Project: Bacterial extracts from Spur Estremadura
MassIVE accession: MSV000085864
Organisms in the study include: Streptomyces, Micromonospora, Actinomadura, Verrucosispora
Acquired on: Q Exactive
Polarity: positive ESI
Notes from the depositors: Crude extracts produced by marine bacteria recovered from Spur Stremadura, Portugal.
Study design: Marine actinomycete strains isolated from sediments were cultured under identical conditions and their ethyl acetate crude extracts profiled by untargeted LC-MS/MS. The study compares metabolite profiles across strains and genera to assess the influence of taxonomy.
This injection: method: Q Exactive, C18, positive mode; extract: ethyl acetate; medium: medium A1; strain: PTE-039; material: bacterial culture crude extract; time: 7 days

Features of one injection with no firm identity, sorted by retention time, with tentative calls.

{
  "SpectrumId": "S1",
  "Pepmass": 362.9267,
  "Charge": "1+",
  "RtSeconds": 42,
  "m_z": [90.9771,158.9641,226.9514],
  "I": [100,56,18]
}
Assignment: Reads as inorganic or metal-containing ion.

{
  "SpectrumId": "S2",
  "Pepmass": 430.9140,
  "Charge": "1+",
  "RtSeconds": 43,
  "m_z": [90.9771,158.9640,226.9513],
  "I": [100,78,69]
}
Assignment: Likely salt cluster ion: C6H6O12Na7+.

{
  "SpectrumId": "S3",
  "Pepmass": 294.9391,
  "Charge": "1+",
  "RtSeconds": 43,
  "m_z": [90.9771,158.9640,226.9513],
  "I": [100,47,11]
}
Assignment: Reads as inorganic or metal-containing ion.

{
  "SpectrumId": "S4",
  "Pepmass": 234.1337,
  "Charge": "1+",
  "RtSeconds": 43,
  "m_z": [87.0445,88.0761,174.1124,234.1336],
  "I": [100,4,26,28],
  "ann": ["C4H7O2+","","C8H16NO3+ (C2H4O2 lost)","C10H20NO5+ (precursor)"]
}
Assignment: Tentatively 2-[2-acetyloxyethyl(2-hydroxyethyl)amino]ethyl acetate, CC(=O)OCCN(CCO)CCOC(C)=O (C10H19NO5, [M+H]+).
Candidates for C10H19NO5 [M+H]+, with the chance of each: 64% 2-[2-acetyloxyethyl(2-hydroxyethyl)amino]ethyl acetate, CC(=O)OCCN(CCO)CCOC(C)=O | 36% not listed

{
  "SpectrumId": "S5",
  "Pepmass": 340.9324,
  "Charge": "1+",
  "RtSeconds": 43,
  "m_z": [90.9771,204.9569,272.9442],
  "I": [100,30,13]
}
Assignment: Reads as inorganic or metal-containing ion.

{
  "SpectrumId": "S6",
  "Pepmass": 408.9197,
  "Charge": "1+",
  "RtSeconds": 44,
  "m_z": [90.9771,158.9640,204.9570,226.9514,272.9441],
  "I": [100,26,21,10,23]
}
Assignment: Reads as inorganic or metal-containing ion.

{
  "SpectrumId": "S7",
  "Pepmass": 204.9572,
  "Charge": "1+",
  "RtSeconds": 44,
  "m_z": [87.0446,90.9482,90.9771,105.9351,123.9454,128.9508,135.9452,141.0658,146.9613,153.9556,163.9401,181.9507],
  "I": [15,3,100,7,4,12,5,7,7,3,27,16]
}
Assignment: Reads as inorganic or metal-containing ion.

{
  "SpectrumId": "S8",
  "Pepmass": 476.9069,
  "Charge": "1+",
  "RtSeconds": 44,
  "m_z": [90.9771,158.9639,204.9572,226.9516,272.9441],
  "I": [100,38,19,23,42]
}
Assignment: Reads as inorganic or metal-containing ion.

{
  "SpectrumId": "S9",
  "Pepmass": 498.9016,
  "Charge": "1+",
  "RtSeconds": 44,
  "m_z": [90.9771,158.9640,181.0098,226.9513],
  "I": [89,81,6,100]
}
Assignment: Likely salt cluster ion: C7H3O10F6Na6+.

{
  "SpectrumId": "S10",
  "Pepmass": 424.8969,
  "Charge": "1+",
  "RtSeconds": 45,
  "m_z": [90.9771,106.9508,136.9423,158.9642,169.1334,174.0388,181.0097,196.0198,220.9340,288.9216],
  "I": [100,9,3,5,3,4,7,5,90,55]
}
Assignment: Reads as inorganic or metal-containing ion.

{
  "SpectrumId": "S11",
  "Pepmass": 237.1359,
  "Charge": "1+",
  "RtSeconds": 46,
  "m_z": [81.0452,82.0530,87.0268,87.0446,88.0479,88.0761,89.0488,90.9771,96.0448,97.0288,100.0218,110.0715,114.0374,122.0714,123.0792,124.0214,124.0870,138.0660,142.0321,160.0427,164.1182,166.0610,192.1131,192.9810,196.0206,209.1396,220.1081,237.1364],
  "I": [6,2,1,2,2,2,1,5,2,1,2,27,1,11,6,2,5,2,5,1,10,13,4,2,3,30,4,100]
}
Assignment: Small ions: 164.1182 C9H14N3+, 138.0660 C6H8N3O+, 124.0870 C6H10N3+, 122.0714 C6H8N3+, 110.0715 C5H8N3+, 96.0448 C5H6NO+, 88.0761 C4H10NO+, 87.0446 C4H7O2+, 81.0452 C4H5N2+. Commonly read as 110.0715 (histidine immonium), though other structures fit.

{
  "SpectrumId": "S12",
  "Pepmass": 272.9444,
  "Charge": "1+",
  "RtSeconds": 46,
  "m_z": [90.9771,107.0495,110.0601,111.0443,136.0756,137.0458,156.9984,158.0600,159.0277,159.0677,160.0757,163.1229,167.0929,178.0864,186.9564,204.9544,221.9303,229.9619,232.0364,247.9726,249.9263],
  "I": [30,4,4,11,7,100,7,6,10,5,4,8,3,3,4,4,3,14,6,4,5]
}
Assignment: Reads as inorganic or metal-containing ion. This scan alone may not settle the call.

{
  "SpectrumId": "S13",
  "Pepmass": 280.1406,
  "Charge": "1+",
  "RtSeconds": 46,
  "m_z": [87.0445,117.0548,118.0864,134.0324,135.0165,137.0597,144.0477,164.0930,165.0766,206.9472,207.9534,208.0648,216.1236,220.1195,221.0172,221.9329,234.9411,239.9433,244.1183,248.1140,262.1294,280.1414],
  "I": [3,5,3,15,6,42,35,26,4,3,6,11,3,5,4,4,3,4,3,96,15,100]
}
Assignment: Mass differences fit H2O to 262.1294, CH4O to 248.1140. Small ions: 164.0930 C7H10N5+, 117.0548 C5H9O3+.

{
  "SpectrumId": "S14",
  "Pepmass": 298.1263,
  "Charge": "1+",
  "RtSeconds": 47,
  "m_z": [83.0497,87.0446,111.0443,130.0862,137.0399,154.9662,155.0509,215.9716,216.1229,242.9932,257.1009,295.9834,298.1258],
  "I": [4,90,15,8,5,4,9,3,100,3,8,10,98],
  "ann": ["C5H7O+","C4H7O2+","C6H7O2+","C6H12NO2+","","","","","C10H18NO4+ (C2H3NaO2 lost)","","C12H17O6+ (H4NNa lost)","","C12H21NNaO6+ (precursor)"]
}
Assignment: Tentative composition C12H21NNaO6+.
Candidates for C12H21NO6 [M+Na]+, with the chance of each: 49% 2-[bis(2-acetyloxyethyl)amino]ethyl acetate, CC(=O)OCCN(CCOC(C)=O)CCOC(C)=O | 51% not listed

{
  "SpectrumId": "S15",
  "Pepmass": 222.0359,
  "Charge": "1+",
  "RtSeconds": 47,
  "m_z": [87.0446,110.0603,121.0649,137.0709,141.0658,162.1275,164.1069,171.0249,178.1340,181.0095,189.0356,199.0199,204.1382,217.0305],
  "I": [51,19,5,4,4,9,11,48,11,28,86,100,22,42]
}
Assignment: Small ions: 110.0603 C6H8NO+, 87.0446 C4H7O2+.

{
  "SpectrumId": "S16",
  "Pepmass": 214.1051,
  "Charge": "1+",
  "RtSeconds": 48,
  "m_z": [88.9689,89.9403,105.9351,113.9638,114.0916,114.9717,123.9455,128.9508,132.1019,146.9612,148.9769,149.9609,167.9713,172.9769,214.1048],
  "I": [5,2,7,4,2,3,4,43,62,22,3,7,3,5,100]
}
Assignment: Tentative composition C8H17NNaO4+.

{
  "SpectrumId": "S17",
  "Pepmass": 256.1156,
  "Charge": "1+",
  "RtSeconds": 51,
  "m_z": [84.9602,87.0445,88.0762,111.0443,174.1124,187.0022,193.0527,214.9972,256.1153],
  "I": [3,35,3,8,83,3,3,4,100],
  "ann": ["","C4H7O2+","","C6H7O2+","C8H16NO3+ (C2H3NaO2 lost)","","","","C10H19NNaO5+ (precursor)"]
}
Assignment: Tentatively 2-[2-acetyloxyethyl(2-hydroxyethyl)amino]ethyl acetate, CC(=O)OCCN(CCO)CCOC(C)=O (C10H19NO5, [M+Na]+). Another ion of the same compound would help confirm this.

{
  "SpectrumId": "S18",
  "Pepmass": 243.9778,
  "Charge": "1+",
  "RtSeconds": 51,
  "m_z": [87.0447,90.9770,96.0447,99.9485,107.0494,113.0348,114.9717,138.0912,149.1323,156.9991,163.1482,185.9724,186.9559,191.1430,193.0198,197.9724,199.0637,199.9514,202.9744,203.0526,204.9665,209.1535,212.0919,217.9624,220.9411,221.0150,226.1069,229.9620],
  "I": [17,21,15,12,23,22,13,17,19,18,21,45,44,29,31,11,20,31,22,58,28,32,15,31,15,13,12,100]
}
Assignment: Reads as inorganic or metal-containing ion. This scan alone may not settle the call.

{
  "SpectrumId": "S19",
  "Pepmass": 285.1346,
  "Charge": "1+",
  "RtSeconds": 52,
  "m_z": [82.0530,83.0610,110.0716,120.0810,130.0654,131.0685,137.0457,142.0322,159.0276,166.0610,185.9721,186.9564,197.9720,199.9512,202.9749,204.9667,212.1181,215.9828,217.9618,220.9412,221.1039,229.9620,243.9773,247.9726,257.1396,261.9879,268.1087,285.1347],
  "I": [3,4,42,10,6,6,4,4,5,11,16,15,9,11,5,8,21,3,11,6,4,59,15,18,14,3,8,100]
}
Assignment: Ion formula C15H17N4O2+; adduct and structure open. This scan alone may not settle the call.
